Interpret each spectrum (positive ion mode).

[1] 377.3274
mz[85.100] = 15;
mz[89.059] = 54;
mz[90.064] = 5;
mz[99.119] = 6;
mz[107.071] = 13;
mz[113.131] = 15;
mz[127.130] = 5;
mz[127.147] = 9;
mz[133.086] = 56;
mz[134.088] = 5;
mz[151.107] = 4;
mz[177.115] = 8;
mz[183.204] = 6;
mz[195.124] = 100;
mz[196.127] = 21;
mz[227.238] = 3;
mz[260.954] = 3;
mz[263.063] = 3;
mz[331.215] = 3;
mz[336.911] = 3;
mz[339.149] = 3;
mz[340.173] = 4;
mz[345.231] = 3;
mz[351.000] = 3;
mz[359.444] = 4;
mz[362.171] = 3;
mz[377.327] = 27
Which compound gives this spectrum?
Likely formula C21H44O5 ([M+H]+, ion C21H45O5+). This scan alone may not settle the call. Estimated probability 0.73. RT = 6.6 min.
Peak formulas, by exact mass: 85.100 C6H13+ | 107.071 C4H11O3+ | 377.327 precursor
Ranked candidates for C21H44O5 [M+H]+: 2-[2-[2-(2-tridecoxyethoxy)ethoxy]ethoxy]ethanol, CCCCCCCCCCCCCOCCOCCOCCOCCO (10%) | none of these (90%)

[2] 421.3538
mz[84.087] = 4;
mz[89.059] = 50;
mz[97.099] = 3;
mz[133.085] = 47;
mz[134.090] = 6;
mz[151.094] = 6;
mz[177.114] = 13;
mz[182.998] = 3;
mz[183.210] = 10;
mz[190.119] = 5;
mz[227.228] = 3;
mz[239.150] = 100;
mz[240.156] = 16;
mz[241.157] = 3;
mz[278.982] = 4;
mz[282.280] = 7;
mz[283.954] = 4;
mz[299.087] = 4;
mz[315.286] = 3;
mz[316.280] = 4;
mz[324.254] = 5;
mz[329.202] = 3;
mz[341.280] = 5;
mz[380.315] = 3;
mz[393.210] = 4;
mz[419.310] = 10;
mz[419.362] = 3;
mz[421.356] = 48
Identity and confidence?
Likely formula C23H48O6 ([M+H]+, ion C23H49O6+). This scan alone may not settle the call. Estimated probability 0.78. RT = 6.6 min.
Peak formulas, by exact mass: 183.210 C13H27+ | 239.150 C10H23O6+ | 421.356 precursor
Ranked candidates for C23H48O6 [M+H]+: 2-[2-[2-[2-(2-tridecoxyethoxy)ethoxy]ethoxy]ethoxy]ethanol, CCCCCCCCCCCCCOCCOCCOCCOCCOCCO (34%) | CCCCCCCOCCOCCOCCOCCOCCOCCCCCC (3%) | CCCCCCCCOCCOCCOCCOCCOCCOCCCCC (3%) | CCCCCCCCC(CCCC)OCCOCCOCCOCCOCCO (3%) | none of these (57%)

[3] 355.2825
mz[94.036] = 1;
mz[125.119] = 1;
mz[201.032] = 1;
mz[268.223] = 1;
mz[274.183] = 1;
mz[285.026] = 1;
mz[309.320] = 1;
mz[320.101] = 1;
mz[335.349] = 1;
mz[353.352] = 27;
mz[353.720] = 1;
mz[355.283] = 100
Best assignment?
Ion formula probably C21H39O4+. This scan alone may not settle the call. RT = 6.6 min
